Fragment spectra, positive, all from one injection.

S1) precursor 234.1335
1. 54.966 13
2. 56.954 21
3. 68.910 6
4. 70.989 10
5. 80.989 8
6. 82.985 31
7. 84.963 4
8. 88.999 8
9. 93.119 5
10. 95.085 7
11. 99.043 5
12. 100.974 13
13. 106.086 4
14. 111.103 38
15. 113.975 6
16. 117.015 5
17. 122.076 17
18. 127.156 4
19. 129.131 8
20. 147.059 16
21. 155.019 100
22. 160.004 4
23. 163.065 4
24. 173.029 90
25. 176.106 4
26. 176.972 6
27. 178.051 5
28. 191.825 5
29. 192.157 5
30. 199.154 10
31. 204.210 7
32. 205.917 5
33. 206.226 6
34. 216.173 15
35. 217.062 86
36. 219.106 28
Ion formula probably C10H20NO5+. Some main peaks are unassigned, so the spectrum may be mixed. RT 13.6 min.

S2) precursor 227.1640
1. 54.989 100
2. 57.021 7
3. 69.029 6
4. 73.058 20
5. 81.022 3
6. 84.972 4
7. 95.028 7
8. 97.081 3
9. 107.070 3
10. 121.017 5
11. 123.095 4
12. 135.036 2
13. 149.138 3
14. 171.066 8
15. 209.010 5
Ion formula probably C13H23O3+. A better scan would help confirm this. Some main peaks are unassigned, so the spectrum may be mixed. RT 13.6 min.

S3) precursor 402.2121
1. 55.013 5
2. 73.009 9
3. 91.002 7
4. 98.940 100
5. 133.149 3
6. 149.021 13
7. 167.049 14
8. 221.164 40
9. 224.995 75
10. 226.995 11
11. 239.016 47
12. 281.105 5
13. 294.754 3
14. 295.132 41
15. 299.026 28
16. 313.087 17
Likely siloxane background ion. A better scan would help confirm this. Estimated probability 0.93. RT 13.6 min.

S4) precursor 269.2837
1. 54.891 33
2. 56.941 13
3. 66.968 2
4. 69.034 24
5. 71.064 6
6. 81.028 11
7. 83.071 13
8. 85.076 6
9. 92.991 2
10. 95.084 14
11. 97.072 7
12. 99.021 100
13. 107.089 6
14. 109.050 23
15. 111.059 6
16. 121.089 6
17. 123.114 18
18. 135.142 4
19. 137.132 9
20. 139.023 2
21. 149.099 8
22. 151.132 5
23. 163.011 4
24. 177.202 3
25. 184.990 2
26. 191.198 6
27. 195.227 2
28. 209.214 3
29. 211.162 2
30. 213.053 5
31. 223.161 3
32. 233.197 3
Formula: undetermined. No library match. RT 13.6 min.

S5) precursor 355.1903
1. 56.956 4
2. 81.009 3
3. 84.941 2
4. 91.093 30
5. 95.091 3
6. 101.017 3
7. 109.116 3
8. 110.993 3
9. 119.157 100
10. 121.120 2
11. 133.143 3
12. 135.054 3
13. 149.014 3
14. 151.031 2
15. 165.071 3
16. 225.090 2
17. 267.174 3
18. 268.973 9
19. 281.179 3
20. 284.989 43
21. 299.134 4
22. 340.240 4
Likely siloxane background ion. A better scan would help confirm this. Estimated probability 0.93. RT 13.6 min.

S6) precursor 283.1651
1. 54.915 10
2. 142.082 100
Ion formula probably C14H23N2O4+. A better scan would help confirm this. Some main peaks are unassigned, so the spectrum may be mixed. RT 13.6 min.

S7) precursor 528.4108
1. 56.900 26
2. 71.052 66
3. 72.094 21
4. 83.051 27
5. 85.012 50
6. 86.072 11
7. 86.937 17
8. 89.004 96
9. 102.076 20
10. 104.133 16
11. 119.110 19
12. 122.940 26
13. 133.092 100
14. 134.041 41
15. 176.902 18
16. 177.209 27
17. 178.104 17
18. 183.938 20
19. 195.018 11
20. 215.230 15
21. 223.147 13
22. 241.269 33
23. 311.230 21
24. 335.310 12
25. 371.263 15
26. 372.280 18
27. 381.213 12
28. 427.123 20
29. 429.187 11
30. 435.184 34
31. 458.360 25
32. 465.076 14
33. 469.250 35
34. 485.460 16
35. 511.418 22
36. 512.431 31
Ion formula C26H58NO9+; adduct and structure open. A better scan would help confirm this. Some main peaks are unassigned, so the spectrum may be mixed. RT 13.6 min.

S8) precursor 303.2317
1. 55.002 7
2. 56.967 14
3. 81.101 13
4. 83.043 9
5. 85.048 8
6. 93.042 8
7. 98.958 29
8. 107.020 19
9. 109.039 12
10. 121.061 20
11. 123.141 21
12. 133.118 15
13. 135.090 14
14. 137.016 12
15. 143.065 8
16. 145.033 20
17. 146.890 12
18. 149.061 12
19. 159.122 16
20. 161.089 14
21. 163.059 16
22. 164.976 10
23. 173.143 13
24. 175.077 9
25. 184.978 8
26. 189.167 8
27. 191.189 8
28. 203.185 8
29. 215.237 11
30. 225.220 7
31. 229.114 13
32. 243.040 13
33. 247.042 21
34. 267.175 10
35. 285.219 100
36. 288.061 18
Ion formula C20H31O2+; adduct and structure open. RT 13.6 min.

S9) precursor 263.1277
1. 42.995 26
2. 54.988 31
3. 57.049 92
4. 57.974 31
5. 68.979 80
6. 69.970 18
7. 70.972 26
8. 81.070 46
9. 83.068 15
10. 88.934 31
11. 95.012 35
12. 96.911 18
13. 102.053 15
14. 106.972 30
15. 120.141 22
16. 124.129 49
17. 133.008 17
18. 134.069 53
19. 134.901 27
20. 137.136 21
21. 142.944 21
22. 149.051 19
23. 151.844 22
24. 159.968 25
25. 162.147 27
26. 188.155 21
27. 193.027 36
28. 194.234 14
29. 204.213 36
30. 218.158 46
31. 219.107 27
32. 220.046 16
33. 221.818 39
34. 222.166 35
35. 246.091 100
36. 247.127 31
Formula: undetermined. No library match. RT 13.6 min.

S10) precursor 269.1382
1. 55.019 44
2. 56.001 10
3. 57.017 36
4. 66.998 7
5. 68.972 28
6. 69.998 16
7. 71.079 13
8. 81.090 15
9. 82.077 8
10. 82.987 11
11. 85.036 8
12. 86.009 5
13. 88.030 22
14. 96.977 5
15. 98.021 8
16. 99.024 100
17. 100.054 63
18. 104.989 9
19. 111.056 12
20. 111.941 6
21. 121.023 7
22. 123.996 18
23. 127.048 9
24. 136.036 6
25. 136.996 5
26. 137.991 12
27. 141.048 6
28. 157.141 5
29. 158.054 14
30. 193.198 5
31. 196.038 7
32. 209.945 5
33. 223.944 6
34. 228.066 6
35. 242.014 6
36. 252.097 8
Ion formula probably C14H21O5+. Another ion of the same compound would help confirm this. Some main peaks are unassigned, so the spectrum may be mixed. RT 13.6 min.

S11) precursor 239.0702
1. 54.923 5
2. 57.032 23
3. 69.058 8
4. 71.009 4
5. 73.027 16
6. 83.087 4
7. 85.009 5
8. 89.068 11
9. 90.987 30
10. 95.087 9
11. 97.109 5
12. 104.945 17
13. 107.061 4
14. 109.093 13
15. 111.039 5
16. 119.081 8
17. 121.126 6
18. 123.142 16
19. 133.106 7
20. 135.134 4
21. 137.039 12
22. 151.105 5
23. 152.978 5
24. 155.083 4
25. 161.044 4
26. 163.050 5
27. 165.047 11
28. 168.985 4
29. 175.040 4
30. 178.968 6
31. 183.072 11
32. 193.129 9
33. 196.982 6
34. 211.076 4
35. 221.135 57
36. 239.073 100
Formula: undetermined. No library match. RT 13.6 min.

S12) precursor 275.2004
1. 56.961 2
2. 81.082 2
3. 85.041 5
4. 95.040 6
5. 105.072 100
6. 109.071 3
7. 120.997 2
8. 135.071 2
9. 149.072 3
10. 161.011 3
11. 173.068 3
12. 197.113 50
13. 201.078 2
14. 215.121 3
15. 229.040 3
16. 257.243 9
Ion formula probably C18H27O2+. Some main peaks are unassigned, so the spectrum may be mixed. RT 13.6 min.

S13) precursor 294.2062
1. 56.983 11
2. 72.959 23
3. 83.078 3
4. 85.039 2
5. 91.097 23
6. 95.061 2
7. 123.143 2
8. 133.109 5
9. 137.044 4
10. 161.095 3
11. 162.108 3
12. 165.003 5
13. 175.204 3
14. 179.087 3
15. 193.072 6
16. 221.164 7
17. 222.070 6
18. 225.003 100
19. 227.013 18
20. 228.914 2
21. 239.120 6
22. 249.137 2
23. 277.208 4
Ion formula probably C17H28NO3+. Some main peaks are unassigned, so the spectrum may be mixed. RT 13.6 min.

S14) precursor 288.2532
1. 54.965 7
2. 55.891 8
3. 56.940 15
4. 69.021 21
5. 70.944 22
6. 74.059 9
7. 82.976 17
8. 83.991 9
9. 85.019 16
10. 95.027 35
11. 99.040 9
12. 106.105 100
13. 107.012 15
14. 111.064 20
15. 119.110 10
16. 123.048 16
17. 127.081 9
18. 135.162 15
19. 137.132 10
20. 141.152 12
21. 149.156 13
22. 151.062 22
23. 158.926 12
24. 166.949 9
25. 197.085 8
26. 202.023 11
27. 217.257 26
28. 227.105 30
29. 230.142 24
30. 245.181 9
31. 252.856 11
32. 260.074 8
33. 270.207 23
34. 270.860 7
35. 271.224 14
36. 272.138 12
Ion formula probably C16H34NO3+. Some main peaks are unassigned, so the spectrum may be mixed. RT 13.6 min.

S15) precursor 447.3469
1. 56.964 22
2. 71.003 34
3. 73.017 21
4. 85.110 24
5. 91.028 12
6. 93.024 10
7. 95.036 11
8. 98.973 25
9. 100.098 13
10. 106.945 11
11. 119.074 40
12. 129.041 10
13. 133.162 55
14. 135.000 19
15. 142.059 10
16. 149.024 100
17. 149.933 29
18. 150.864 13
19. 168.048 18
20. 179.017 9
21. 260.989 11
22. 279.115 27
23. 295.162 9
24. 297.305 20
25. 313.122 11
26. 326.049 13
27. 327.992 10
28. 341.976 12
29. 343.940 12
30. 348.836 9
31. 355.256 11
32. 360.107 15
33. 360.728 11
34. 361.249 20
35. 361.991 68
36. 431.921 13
Ion formula probably C28H47O4+. Some main peaks are unassigned, so the spectrum may be mixed. RT 13.6 min.

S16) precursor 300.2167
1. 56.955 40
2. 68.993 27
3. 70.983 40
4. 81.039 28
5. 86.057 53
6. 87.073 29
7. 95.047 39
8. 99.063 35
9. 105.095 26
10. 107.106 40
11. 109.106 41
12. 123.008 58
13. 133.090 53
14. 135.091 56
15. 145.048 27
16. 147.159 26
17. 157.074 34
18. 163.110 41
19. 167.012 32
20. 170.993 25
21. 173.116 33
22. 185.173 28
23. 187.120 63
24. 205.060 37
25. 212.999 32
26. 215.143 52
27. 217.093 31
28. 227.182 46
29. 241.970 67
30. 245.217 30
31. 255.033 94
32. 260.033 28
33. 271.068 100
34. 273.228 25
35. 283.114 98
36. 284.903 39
Ion formula probably C16H30NO4+. A better scan would help confirm this. Some main peaks are unassigned, so the spectrum may be mixed. RT 13.6 min.

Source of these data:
Species: Homo sapiens
Instrument: Orbitrap Eclipse
Material: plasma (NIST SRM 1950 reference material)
Method: MS/MS in quadrupole linear ion trap
Project: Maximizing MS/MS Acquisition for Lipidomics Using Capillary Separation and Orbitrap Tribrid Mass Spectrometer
